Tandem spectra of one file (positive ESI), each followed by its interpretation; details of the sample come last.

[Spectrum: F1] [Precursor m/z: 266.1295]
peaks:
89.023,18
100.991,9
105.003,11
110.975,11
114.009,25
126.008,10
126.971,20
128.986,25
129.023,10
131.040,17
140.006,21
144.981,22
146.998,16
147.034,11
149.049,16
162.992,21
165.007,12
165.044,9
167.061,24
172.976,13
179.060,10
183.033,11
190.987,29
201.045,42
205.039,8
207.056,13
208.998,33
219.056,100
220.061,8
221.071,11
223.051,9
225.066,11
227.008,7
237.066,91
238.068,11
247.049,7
Losses from the precursor: C2H7N to 221.071, C3H9N to 207.056. Fragments with one fitting formula: 89.023 C3H5O3+. No formula scored well. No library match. Observed at 326 s.

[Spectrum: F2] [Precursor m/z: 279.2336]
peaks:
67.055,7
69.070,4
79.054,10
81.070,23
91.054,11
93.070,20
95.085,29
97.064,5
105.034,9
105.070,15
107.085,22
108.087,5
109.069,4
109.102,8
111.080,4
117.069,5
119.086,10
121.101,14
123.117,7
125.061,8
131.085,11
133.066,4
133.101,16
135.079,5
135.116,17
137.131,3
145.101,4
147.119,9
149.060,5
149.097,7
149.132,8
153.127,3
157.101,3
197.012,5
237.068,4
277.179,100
Ion formula probably C18H31O2+. Observed at 328 s.
Assigned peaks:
- 149.132 C11H17+ loss of C7H14O2
- 149.097 C10H13O+ loss of C8H18O
- 145.101 C11H13+ loss of C7H18O2
- 135.116 C10H15+ loss of C8H16O2
- 135.079 C9H11O+ loss of C9H20O
- 133.101 C10H13+ loss of C8H18O2
- 131.085 C10H11+ loss of C8H20O2
- 125.061 C7H9O2+ loss of C11H22
- 123.117 C9H15+ loss of C9H16O2
- 121.101 C9H13+ loss of C9H18O2
- 119.086 C9H11+ loss of C9H20O2
- 117.069 C9H9+ loss of C9H22O2
- 111.080 C7H11O+ loss of C11H20O
- 109.102 C8H13+ loss of C10H18O2
- 107.085 C8H11+ loss of C10H20O2
- 105.070 C8H9+ loss of C10H22O2
- 105.034 C7H5O+ loss of C11H26O
- 97.064 C6H9O+ loss of C12H22O
- 95.085 C7H11+ loss of C11H20O2
- 93.070 C7H9+ loss of C11H22O2
- 91.054 C7H7+ loss of C11H24O2
- 81.070 C6H9+ loss of C12H22O2
- 79.054 C6H7+
- 67.055 C5H7+

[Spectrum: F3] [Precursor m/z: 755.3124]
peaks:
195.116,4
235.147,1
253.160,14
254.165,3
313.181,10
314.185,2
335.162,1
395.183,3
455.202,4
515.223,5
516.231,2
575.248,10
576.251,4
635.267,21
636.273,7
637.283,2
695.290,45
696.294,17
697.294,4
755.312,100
Losses from the precursor: C2H4O2 to 695.290, C6H12O6 to 575.248. No formula scored well. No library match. Observed at 331 s.

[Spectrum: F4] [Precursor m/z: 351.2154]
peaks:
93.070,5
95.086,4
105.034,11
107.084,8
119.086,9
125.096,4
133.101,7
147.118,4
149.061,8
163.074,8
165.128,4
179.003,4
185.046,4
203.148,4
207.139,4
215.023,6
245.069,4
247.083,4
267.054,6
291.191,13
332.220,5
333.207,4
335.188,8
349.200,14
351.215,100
Ion formula probably C20H31O5+. Observed at 331 s.
Possible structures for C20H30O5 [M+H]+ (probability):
- 0.06 C=C1CCC2C(C)(CO)C(O)CCC2(C)C1CCC1=C(O)COC1=O
- 0.04 CC1=C(CC=C2C(=O)OCC2O)C2(C)CCC(O)C(C)(CO)C2CC1
- 0.90 something else
Assigned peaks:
- 351.215 C20H31O5+ precursor
- 335.188 C19H27O5+ loss of CH4
- 333.207 C20H29O4+ loss of H2O
- 207.139 C13H19O2+ loss of C7H12O3
- 185.046 C8H9O5+ loss of C12H22
- 165.128 C11H17O+ loss of C9H14O4
- 163.074 C10H11O2+ loss of C10H20O3
- 149.061 C9H9O2+
- 147.118 C11H15+
- 133.101 C10H13+
- 125.096 C8H13O+
- 119.086 C9H11+
- 107.084 C8H11+
- 105.034 C7H5O+
- 95.086 C7H11+
- 93.070 C7H9+

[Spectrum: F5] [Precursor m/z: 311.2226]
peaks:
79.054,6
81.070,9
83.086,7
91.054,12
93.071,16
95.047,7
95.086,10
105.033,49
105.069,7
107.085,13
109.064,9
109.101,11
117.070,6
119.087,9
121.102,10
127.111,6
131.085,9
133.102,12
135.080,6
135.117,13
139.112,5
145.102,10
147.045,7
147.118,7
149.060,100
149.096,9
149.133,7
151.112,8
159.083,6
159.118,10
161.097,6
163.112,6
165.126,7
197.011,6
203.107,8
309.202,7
The ion is C18H31O4+. This scan alone may not settle the call. Observed at 333 s.
Assigned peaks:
- 165.126 C11H17O+ loss of C7H14O3
- 163.112 C11H15O+ loss of C7H16O3
- 161.097 C11H13O+ loss of C7H18O3
- 159.118 C12H15+ loss of C6H16O4
- 151.112 C10H15O+ loss of C8H16O3
- 149.133 C11H17+ loss of C7H14O4
- 149.096 C10H13O+ loss of C8H18O3
- 149.060 C9H9O2+ loss of C9H22O2
- 147.118 C11H15+ loss of C7H16O4
- 147.045 C9H7O2+ loss of C9H24O2
- 145.102 C11H13+ loss of C7H18O4
- 139.112 C9H15O+ loss of C9H16O3
- 135.117 C10H15+ loss of C8H16O4
- 135.080 C9H11O+ loss of C9H20O3
- 133.102 C10H13+ loss of C8H18O4
- 131.085 C10H11+ loss of C8H20O4
- 127.111 C8H15O+ loss of C10H16O3
- 121.102 C9H13+ loss of C9H18O4
- 119.087 C9H11+ loss of C9H20O4
- 117.070 C9H9+ loss of C9H22O4
- 109.101 C8H13+
- 109.064 C7H9O+
- 107.085 C8H11+
- 105.069 C8H9+
- 105.033 C7H5O+
- 95.086 C7H11+
- 95.047 C6H7O+
- 93.071 C7H9+
- 91.054 C7H7+
- 83.086 C6H11+
- 81.070 C6H9+
- 79.054 C6H7+

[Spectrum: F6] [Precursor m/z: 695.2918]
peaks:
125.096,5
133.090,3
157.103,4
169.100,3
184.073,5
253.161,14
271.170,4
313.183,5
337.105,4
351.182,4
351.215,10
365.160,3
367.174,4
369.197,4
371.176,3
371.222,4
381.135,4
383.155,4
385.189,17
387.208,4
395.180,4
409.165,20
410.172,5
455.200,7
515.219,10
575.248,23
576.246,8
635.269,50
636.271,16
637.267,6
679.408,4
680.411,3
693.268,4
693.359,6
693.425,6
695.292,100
Ion C32H48NaO15+, likely [M+Na]+ of C32H48O15; structure open. Observed at 333 s.
Assigned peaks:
- 695.292 C32H48NaO15+ precursor
- 635.269 C30H44NaO13+ loss of C2H4O2
- 515.219 C24H35O12+ loss of C8H13NaO3
- 455.200 C24H32NaO7+
- 395.180 C22H28NaO5+
- 253.161 C18H21O+
- 157.103 C12H13+
- 125.096 C8H13O+

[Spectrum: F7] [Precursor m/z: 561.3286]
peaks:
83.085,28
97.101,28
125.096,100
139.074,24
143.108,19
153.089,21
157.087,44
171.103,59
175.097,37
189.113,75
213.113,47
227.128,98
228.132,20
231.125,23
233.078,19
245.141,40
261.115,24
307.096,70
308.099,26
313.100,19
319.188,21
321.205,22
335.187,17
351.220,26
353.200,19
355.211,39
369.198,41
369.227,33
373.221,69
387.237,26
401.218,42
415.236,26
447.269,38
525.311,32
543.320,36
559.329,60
Ion formula probably C28H49O11+. Observed at 334 s.
Assigned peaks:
- 543.320 C28H47O10+ loss of H2O
- 525.311 C28H45O9+ loss of 2 H2O
- 415.236 C21H35O8+ loss of C7H14O3
- 401.218 C20H33O8+ loss of C8H16O3
- 387.237 C20H35O7+ loss of C8H14O4
- 373.221 C19H33O7+ loss of C9H16O4
- 369.227 C20H33O6+ loss of C8H16O5
- 355.211 C19H31O6+
- 353.200 C19H29O6+
- 351.220 C20H31O5+
- 321.205 C19H29O4+
- 307.096 C19H15O4+
- 261.115 C15H17O4+
- 245.141 C12H21O5+
- 233.078 C13H13O4+
- 231.125 C11H19O5+
- 227.128 C12H19O4+
- 213.113 C11H17O4+
- 189.113 C9H17O4+
- 175.097 C8H15O4+
- 171.103 C9H15O3+
- 157.087 C8H13O3+
- 143.108 C8H15O2+
- 139.074 C8H11O2+
- 125.096 C8H13O+
- 97.101 C7H13+
- 83.085 C6H11+

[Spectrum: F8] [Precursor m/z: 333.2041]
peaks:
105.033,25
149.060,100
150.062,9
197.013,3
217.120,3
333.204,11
Ion formula probably C20H29O4+. This scan alone may not settle the call. Observed at 337 s.
Assigned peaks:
- 333.204 C20H29O4+ precursor
- 149.060 C9H9O2+ loss of C11H20O2
- 105.033 C7H5O+

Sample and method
Sample origin: Homo sapiens
Mass spectrometer: maXis
Preparation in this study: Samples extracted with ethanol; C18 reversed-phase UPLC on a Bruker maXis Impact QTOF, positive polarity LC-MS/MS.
Clinical group: healthy late preterm infant
Method: C18 RP-UPLC maXis Impact positive mode
Material: oral cavity swab
Accession: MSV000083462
